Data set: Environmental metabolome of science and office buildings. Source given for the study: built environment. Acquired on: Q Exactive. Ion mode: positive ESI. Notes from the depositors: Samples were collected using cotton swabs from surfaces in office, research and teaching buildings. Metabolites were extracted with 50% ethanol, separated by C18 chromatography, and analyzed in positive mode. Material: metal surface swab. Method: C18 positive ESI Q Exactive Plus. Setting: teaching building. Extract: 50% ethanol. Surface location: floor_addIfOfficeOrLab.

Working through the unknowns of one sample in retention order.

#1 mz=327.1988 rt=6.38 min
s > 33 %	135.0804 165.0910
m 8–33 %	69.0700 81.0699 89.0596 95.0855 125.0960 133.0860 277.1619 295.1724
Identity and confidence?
Likely formula C18H30O3S ([M+H]+, ion C18H31O3S+). (p = 0.79).
Annotated peaks: 69.0700 = C5H9+ | 81.0699 = C6H9+ | 95.0855 = C7H11+ | 125.0960 = C8H13O+ | 135.0804 = C9H11O+ | 165.0910 = C10H13O2+ | 277.1619 = C17H25OS+ (CH6O2 lost) | 295.1724 = C17H27O2S+ (CH4O lost)

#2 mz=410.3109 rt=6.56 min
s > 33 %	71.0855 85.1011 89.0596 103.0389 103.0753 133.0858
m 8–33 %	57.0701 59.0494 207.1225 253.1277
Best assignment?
Tentatively 2-[2-[2-[2-(2-decoxyethoxy)ethoxy]ethoxy]ethoxy]acetic acid, CCCCCCCCCCOCCOCCOCCOCCOCC(=O)O or a related isomer (C20H40O7, [M+NH4]+). Class: Carboxylic acids and derivatives. (p = 0.57).
Annotated peaks: 57.0701 = C4H9+ | 59.0494 = C3H7O+ | 71.0855 = C5H11+ | 85.1011 = C6H13+ | 89.0596 = C4H9O2+ | 103.0389 = C4H7O3+ | 103.0753 = C5H11O2+ | 133.0858 = C6H13O3+ | 207.1225 = C9H19O5+ | 253.1277 = C10H21O7+
Structure candidates for C20H40O7 [M+NH4]+, most likely first: 2-[2-[2-[2-(2-decoxyethoxy)ethoxy]ethoxy]ethoxy]acetic acid, CCCCCCCCCCOCCOCCOCCOCCOCC(=O)O, p=0.57 | none of these, p=0.43

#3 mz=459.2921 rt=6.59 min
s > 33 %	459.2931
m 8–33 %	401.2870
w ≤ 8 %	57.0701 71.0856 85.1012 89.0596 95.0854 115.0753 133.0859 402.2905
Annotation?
Tentatively CCCCCCCCCCOCCOCCOCCOCCOCCOCC(=O)O or a related isomer (C22H44O8, [M+Na]+). This scan alone may not settle the call. (p = 0.55).
Annotated peaks: 57.0701 = C4H9+ | 71.0856 = C5H11+ | 85.1012 = C6H13+ | 89.0596 = C4H9O2+ | 95.0854 = C7H11+ | 115.0753 = C6H11O2+ | 133.0859 = C6H13O3+ | 401.2870 = C20H42NaO6+ (C2H2O2 lost) | 459.2931 = precursor
Structure candidates for C22H44O8 [M+Na]+, most likely first: CCCCCCCCCCOCCOCCOCCOCCOCCOCC(=O)O, p=0.55 | none of these, p=0.45

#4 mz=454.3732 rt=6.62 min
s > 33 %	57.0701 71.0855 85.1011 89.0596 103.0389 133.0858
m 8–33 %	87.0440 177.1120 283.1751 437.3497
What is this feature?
Tentatively CCCCCCCCCCCOCCOCCOCCOCCOCCOCCO or a related isomer (C23H48O7, [M+NH4]+). Class: Organooxygen compounds. (p = 0.63).
Annotated peaks: 57.0701 = C4H9+ | 71.0855 = C5H11+ | 85.1011 = C6H13+ | 87.0440 = C4H7O2+ | 89.0596 = C4H9O2+ | 103.0389 = C4H7O3+ | 133.0858 = C6H13O3+ | 177.1120 = C8H17O4+ | 283.1751 = C12H27O7+
Structure candidates for C23H48O7 [M+NH4]+, most likely first: CCCCCCCCCCCOCCOCCOCCOCCOCCOCCO, p=0.63 | none of these, p=0.37

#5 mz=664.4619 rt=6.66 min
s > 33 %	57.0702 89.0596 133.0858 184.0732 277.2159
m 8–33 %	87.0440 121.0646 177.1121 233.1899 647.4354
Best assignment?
Precursor loses NH3 to 647.4354. Low-mass fragments fit 133.0858 C6H13O3+, 121.0646 C8H9O+, 89.0596 C4H9O2+, 87.0440 C4H7O2+, 57.0702 C4H9+.

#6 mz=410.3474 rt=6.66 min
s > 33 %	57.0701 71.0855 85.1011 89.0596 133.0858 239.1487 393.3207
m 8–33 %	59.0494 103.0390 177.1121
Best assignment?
Tentatively 2-[2-[2-[2-(2-undecoxyethoxy)ethoxy]ethoxy]ethoxy]ethanol, CCCCCCCCCCCOCCOCCOCCOCCOCCO or a related isomer (C21H44O6, [M+NH4]+). Class: Organooxygen compounds. (p = 0.55).
Annotated peaks: 57.0701 = C4H9+ | 59.0494 = C3H7O+ | 71.0855 = C5H11+ | 85.1011 = C6H13+ | 103.0390 = C4H7O3+ | 239.1487 = C10H23O6+ | 393.3207 = C21H45O6+ (NH3 lost)
Structure candidates for C21H44O6 [M+NH4]+, most likely first: 2-[2-[2-[2-(2-undecoxyethoxy)ethoxy]ethoxy]ethoxy]ethanol, CCCCCCCCCCCOCCOCCOCCOCCOCCO, p=0.55 | CC(C)CCCCCCCCOCCOCCOCCOCCOCCO, p=0.06 | CCCCCCCC(C)CCOCCOCCOCCOCCOCCO, p=0.05 | CCC(C)CCCCCCCOCCOCCOCCOCCOCCO, p=0.05 | none of these, p=0.29

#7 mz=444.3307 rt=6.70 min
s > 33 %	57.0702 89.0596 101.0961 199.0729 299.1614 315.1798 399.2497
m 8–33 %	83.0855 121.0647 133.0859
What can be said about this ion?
Tentatively CC(C)(C)CC(C)(C)c1ccc(OCCOCCOCCOCCOCCO)cc1 or a related isomer (C24H42O6, [M+NH4]+). Class: Benzene and substituted derivatives. (p = 0.52).
Annotated peaks: 57.0702 = C4H9+ | 83.0855 = C6H11+ | 101.0961 = C6H13O+ | 121.0647 = C8H9O+ | 315.1798 = C16H27O6+
Structure candidates for C24H42O6 [M+NH4]+, most likely first: CC(C)(C)CC(C)(C)c1ccc(OCCOCCOCCOCCOCCO)cc1, p=0.35 | none of these, p=0.65

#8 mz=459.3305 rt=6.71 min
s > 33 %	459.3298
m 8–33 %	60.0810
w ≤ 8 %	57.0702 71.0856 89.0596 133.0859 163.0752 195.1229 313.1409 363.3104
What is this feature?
Low-mass fragments fit 133.0859 C6H13O3+, 89.0596 C4H9O2+, 71.0856 C5H11+, 60.0810 C3H10N+, 57.0702 C4H9+.

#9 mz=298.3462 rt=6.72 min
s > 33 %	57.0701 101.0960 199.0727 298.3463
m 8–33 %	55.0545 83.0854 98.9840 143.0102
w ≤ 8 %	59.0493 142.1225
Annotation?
Best ion formula, uncertain: C20H44N+. This scan alone may not settle the call.

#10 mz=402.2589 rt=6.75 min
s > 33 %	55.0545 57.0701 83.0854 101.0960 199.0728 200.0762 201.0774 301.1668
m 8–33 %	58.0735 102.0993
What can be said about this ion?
Low-mass fragments fit 101.0960 C6H13O+, 83.0854 C6H11+, 57.0701 C4H9+, 55.0545 C4H7+.

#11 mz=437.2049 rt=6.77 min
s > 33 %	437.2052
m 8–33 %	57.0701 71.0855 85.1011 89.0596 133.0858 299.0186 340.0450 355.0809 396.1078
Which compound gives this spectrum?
Low-mass fragments fit 133.0858 C6H13O3+, 89.0596 C4H9O2+, 85.1011 C6H13+, 71.0855 C5H11+, 57.0701 C4H9+.

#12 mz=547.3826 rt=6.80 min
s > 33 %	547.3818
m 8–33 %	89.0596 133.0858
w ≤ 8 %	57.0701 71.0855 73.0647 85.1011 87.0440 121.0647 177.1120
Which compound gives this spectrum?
Likely formula C27H56O9 ([M+Na]+, ion C27H56NaO9+). Another ion of the same compound would help confirm this. (p = 0.78).
Annotated peaks: 57.0701 = C4H9+ | 71.0855 = C5H11+ | 73.0647 = C4H9O+ | 85.1011 = C6H13+ | 87.0440 = C4H7O2+ | 89.0596 = C4H9O2+ | 121.0647 = C8H9O+ | 133.0858 = C6H13O3+ | 177.1120 = C8H17O4+ | 547.3818 = precursor

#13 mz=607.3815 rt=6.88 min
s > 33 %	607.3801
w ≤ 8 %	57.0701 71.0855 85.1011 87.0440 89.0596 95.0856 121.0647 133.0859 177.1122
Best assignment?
Tentatively CCCCCCCCCCCOCCOCCOCCOCCOCCOCCOCCOCCOCCO or a related isomer (C29H60O10, [M+K]+). Class: Organooxygen compounds. Another ion of the same compound would help confirm this. (p = 0.54).
Annotated peaks: 57.0701 = C4H9+ | 71.0855 = C5H11+ | 85.1011 = C6H13+ | 87.0440 = C4H7O2+ | 89.0596 = C4H9O2+ | 95.0856 = C7H11+ | 121.0647 = C8H9O+ | 133.0859 = C6H13O3+ | 177.1122 = C8H17O4+ | 607.3801 = precursor

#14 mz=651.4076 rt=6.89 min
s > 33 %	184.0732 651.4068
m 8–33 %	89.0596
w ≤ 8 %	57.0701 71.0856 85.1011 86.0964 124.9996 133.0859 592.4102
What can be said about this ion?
Low-mass fragments fit 133.0859 C6H13O3+, 89.0596 C4H9O2+, 86.0964 C5H12N+.

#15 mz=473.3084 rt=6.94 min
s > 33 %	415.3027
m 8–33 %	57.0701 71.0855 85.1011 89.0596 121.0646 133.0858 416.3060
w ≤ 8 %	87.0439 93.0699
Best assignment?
Formula candidates: C23H46NaO8+ (score 0.52, explains 93%). Top candidate: [M+Na]+ of C23H46O8. Assuming C23H46NaO8+: fragments: 415.3027 C21H44NaO6+, 133.0858 C6H13O3+, 121.0646 C8H9O+, 93.0699 C7H9+, 89.0596 C4H9O2+, 87.0439 C4H7O2+, 85.1011 C6H13+, 71.0855 C5H11+, 57.0701 C4H9+.

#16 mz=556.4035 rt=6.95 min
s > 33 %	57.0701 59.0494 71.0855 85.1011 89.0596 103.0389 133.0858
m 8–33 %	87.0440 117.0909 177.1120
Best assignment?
Likely formula C27H54O10 ([M+NH4]+, ion C27H58NO10+). This scan alone may not settle the call. (p = 0.85).
Annotated peaks: 57.0701 = C4H9+ | 59.0494 = C3H7O+ | 71.0855 = C5H11+ | 85.1011 = C6H13+ | 87.0440 = C4H7O2+ | 89.0596 = C4H9O2+ | 103.0389 = C4H7O3+ | 117.0909 = C6H13O2+ | 133.0858 = C6H13O3+ | 177.1120 = C8H17O4+

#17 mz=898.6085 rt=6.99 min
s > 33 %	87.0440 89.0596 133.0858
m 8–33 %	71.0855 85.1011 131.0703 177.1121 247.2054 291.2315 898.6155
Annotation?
Tentatively CCCCCCCCCc1ccc(OCCOCCOCCOCCOCCOCCOCCOCCOCCOCCOCCOCCOCCOCCOCCO)cc1 or a related isomer (C45H84O16, [M+NH4]+). (p = 0.52).
Annotated peaks: 71.0855 = C5H11+ | 85.1011 = C6H13+ | 87.0440 = C4H7O2+ | 89.0596 = C4H9O2+ | 131.0703 = C6H11O3+ | 133.0858 = C6H13O3+ | 177.1121 = C8H17O4+ | 247.2054 = C17H27O+ | 291.2315 = C19H31O2+ | 898.6155 = precursor
Structure candidates for C45H84O16 [M+NH4]+, most likely first: CCCCCCCCCc1ccc(OCCOCCOCCOCCOCCOCCOCCOCCOCCOCCOCCOCCOCCOCCOCCO)cc1, p=0.39 | CCC(C)CCC(CC)c1ccc(OCCOCCOCCOCCOCCOCCOCCOCCOCCOCCOCCOCCOCCOCCOCCO)cc1, p=0.04 | none of these, p=0.57

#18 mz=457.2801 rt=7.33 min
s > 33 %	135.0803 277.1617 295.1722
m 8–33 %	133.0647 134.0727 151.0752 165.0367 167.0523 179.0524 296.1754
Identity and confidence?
Likely formula C25H44O3S2 ([M+H]+, ion C25H45O3S2+). (p = 0.82).
Annotated peaks: 133.0647 = C9H9O+ | 135.0803 = C9H11O+ | 151.0752 = C9H11O2+ | 165.0367 = C9H9OS+ | 167.0523 = C9H11OS+ | 179.0524 = C10H11OS+ | 277.1617 = C17H25OS+ | 295.1722 = C17H27O2S+

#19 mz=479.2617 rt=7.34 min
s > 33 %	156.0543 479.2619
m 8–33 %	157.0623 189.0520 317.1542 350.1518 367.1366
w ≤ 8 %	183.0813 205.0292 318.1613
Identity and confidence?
Likely formula C25H44O3S2 ([M+Na]+, ion C25H44NaO3S2+). Another ion of the same compound would help confirm this. (p = 0.76).
Annotated peaks: 157.0623 = C9H10NaO+ | 189.0520 = C9H10NaO3+ | 317.1542 = C17H26NaO2S+ | 318.1613 = C17H27NaO2S+• | 367.1366 = C17H28NaO3S2+ | 479.2619 = precursor

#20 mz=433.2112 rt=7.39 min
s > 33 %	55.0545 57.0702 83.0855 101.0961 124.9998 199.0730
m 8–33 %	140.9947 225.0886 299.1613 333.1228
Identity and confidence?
Low-mass fragments fit 101.0961 C6H13O+, 83.0855 C6H11+, 57.0702 C4H9+, 55.0545 C4H7+.

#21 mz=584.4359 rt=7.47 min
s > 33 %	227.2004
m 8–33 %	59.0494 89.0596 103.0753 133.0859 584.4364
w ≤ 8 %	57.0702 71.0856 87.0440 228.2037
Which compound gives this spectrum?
Likely CCCCCCCCCCCC(=O)OCCOCCOCCOCCOCCOCCOCCOCCOC or a close isomer (C29H58O10, [M+NH4]+). Class: Fatty Acyls. (p = 0.71).
Annotated peaks: 57.0702 = C4H9+ | 59.0494 = C3H7O+ | 71.0856 = C5H11+ | 87.0440 = C4H7O2+ | 89.0596 = C4H9O2+ | 103.0753 = C5H11O2+ | 133.0859 = C6H13O3+ | 227.2004 = C14H27O2+ | 584.4364 = precursor
Structure candidates for C29H58O10 [M+NH4]+, most likely first: CCCCCCCCCCCC(=O)OCCOCCOCCOCCOCCOCCOCCOCCOC, p=0.71 | none of these, p=0.29

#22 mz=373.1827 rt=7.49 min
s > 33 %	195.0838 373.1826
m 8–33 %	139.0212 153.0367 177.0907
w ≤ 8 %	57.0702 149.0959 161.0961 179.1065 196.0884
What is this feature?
Formula candidates: C22H29O3S+ (score 0.88, explains 96%). Assuming C22H29O3S+: fragment formulas: 195.0838 C11H15OS+, 179.1065 C11H15O2+, 177.0907 C11H13O2+, 161.0961 C11H13O+, 153.0367 C8H9OS+, 149.0959 C10H13O+, 139.0212 C7H7OS+, 57.0702 C4H9+.

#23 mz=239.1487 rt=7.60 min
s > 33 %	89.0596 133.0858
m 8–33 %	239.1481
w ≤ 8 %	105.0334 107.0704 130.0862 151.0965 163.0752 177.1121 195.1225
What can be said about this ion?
Likely pentaethylene glycol, OCCOCCOCCOCCOCCO or a close isomer (C10H22O6, [M+H]+). Class: Organooxygen compounds. (p = 0.82).
Annotated peaks: 89.0596 = C4H9O2+ | 105.0334 = C7H5O+ | 133.0858 = C6H13O3+ | 151.0965 = C6H15O4+ (C4H8O2 lost) | 177.1121 = C8H17O4+ (C2H6O2 lost) | 239.1481 = precursor
Structure candidates for C10H22O6 [M+H]+, most likely first: pentaethylene glycol, OCCOCCOCCOCCOCCO, p=0.44 | none of these, p=0.56

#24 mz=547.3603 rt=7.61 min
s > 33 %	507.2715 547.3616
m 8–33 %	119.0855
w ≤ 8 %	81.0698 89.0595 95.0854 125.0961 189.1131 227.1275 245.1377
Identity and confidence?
Best ion formula, uncertain: C30H52NaO7+. This scan alone may not settle the call.

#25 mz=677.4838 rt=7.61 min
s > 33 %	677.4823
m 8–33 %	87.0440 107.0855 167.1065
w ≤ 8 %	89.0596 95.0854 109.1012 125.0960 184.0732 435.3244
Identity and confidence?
Low-mass fragments fit 125.0960 C8H13O+, 109.1012 C8H13+, 107.0855 C8H11+, 95.0854 C7H11+, 89.0596 C4H9O2+, 87.0440 C4H7O2+.

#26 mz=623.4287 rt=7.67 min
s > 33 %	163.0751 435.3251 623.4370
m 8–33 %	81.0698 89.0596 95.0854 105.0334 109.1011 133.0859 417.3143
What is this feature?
Best ion formula, uncertain: C39H59O6+. This scan alone may not settle the call. (p = 0.88).
Annotated peaks: 81.0698 = C6H9+ | 95.0854 = C7H11+ | 105.0334 = C7H5O+ | 109.1011 = C8H13+ | 163.0751 = C10H11O2+ | 417.3143 = C30H41O+ | 435.3251 = C30H43O2+ | 623.4370 = precursor

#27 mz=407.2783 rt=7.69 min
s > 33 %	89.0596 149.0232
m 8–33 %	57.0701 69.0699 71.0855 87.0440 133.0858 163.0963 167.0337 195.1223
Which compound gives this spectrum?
Likely formula C24H38O5 ([M+H]+, ion C24H39O5+). (p = 0.84).
Annotated peaks: 57.0701 = C4H9+ | 69.0699 = C5H9+ | 71.0855 = C5H11+ | 87.0440 = C4H7O2+ | 149.0232 = C8H5O3+ | 163.0963 = C7H15O4+ | 167.0337 = C8H7O4+ | 195.1223 = C8H19O5+

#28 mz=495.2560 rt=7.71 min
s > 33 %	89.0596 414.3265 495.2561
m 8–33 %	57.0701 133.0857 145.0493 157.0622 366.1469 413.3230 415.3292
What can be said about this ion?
Best ion formula, uncertain: C22H35N6O7+. This spectrum alone may not be enough to confirm it. (p = 0.71).
Annotated peaks: 57.0701 = C4H9+ | 89.0596 = C4H9O2+ | 133.0857 = C6H13O3+ | 145.0493 = C6H9O4+ | 495.2561 = precursor

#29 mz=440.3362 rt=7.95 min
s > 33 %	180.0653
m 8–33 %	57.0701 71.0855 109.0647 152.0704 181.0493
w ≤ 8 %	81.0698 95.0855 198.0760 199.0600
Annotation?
Likely formula C25H45NO5 ([M+H]+, ion C25H46NO5+). (p = 0.81).
Annotated peaks: 57.0701 = C4H9+ | 71.0855 = C5H11+ | 81.0698 = C6H9+ | 95.0855 = C7H11+ | 109.0647 = C7H9O+ | 152.0704 = C8H10NO2+ | 180.0653 = C9H10NO3+ | 181.0493 = C9H9O4+ | 198.0760 = C9H12NO4+ | 199.0600 = C9H11O5+

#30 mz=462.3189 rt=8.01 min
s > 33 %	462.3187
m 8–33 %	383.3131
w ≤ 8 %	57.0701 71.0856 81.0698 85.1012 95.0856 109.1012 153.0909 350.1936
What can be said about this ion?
Likely formula C25H45NO5 ([M+Na]+, ion C25H45NNaO5+). Another ion of the same compound would help confirm this. (p = 0.72).
Annotated peaks: 57.0701 = C4H9+ | 71.0856 = C5H11+ | 81.0698 = C6H9+ | 85.1012 = C6H13+ | 95.0856 = C7H11+ | 109.1012 = C8H13+ | 153.0909 = C9H13O2+ | 350.1936 = C17H29NNaO5+ | 462.3187 = precursor
